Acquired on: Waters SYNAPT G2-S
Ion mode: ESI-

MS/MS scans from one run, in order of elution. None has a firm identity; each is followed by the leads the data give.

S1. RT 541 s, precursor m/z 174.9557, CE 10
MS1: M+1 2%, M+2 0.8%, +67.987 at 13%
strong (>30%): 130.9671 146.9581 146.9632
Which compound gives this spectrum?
Ion formula probably CH5O6P2-.

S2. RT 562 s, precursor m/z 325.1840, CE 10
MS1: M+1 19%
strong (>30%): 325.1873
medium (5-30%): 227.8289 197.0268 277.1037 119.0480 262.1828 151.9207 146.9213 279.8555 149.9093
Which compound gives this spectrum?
Composition C18H29O3S-; not identified further. This scan alone may not settle the call.

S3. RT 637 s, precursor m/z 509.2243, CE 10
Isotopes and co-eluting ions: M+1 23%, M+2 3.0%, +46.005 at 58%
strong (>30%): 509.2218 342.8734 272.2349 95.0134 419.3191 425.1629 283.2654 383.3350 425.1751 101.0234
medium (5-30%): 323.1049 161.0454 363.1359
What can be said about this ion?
Formula: undetermined. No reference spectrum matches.

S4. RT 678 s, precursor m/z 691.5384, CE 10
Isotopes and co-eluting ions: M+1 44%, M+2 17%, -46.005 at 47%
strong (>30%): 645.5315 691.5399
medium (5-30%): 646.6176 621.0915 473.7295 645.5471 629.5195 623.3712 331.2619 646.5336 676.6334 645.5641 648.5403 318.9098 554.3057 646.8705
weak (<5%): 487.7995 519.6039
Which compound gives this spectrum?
Formula candidates: C44H71N2O4- 0.15. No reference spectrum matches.

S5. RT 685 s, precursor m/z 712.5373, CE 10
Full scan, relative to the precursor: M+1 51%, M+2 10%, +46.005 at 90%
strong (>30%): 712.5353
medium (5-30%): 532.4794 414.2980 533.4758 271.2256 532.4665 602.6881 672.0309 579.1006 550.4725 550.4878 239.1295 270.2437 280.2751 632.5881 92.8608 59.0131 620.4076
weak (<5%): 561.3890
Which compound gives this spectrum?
Precursor loses C6H10O5 to 550.4878, C6H12O6 to 532.4794. Formula: undetermined. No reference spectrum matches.

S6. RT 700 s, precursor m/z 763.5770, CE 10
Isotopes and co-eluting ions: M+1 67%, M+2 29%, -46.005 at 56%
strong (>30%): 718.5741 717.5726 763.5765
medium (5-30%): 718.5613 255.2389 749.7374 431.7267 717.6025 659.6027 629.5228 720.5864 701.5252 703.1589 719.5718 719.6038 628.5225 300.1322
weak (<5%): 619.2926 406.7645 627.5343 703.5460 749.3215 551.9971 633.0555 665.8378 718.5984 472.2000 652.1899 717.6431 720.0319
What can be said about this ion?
Ion formula probably C42H84O9P-. This scan alone may not settle the call. Some main peaks are unassigned, so the spectrum may be mixed.

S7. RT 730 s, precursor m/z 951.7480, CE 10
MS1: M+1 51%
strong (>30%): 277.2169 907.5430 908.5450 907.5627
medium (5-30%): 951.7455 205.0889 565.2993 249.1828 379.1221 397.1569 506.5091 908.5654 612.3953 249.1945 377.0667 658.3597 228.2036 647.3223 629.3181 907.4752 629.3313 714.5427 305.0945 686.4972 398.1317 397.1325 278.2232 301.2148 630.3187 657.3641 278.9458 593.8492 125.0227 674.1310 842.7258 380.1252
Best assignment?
Ion formula probably C55H104N2O8P-. This scan alone may not settle the call.

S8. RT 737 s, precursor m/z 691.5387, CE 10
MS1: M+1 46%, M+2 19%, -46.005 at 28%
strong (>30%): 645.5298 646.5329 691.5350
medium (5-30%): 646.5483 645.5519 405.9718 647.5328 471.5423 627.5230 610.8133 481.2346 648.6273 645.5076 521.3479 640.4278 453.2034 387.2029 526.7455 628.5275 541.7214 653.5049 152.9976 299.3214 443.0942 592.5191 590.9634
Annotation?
Likely inorganic or metal-containing ion. This scan alone may not settle the call. (p = 0.78)

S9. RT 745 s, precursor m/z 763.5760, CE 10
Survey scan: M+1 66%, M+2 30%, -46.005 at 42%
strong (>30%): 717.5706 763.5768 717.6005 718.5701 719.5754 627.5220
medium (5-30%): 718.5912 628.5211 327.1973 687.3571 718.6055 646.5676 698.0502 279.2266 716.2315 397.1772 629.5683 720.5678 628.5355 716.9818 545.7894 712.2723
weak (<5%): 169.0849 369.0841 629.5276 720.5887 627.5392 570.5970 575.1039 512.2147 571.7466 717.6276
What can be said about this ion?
Ion formula probably C42H84O9P-. This scan alone may not settle the call.

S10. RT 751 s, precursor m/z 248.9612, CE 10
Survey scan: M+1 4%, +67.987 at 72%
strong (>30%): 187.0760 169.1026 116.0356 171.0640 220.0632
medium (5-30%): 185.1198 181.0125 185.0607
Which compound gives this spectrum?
Formula: undetermined. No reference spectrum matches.

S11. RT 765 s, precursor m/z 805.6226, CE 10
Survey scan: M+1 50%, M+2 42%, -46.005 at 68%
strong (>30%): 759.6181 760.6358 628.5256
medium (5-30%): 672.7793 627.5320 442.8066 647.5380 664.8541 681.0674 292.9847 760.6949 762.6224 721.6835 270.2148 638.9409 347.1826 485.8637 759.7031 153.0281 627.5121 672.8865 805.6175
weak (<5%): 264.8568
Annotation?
Precursor loses HNCO to 762.6224, CH2O2 to 759.6181. Formula: undetermined. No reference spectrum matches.

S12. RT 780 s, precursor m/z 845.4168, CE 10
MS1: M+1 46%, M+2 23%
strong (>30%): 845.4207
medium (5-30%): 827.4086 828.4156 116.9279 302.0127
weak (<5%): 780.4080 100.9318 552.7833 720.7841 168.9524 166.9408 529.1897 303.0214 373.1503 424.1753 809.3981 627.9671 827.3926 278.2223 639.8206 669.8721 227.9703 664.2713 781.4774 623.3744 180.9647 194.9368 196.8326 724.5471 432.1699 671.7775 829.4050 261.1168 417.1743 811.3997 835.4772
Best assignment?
Precursor loses H2O to 827.4086, 2 H2O to 809.3981. Formula: undetermined. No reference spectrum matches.

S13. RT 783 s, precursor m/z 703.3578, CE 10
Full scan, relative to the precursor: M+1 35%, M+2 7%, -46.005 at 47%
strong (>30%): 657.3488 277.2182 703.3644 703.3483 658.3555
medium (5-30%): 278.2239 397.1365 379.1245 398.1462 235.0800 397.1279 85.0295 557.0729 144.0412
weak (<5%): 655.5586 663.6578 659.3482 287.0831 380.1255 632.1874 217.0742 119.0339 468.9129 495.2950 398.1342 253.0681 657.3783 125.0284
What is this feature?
Formula candidates: C33H55N2O14- 0.23; C40H51N2O9- 0.10. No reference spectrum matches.

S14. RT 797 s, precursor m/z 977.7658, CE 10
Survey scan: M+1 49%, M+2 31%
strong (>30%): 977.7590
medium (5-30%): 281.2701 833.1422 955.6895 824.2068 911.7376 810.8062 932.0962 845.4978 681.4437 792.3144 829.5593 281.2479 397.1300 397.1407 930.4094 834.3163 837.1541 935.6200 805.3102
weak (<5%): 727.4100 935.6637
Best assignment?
Ion formula probably C57H106N2O8P-. This scan alone may not settle the call.

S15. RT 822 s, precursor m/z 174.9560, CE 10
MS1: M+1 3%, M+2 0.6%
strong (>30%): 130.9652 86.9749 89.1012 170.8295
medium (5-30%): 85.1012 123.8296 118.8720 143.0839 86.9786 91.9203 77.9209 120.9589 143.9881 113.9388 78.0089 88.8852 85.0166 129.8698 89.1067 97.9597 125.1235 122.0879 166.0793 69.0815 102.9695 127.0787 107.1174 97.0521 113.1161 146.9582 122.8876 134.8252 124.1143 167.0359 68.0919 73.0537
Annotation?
Ion formula probably CH5O6P2-. Some main peaks are unassigned, so the spectrum may be mixed.

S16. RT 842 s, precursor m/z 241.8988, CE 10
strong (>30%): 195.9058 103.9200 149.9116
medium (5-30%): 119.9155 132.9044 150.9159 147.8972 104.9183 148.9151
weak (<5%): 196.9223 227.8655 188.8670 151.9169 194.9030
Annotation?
Likely inorganic or metal-containing ion. (p = 0.80)
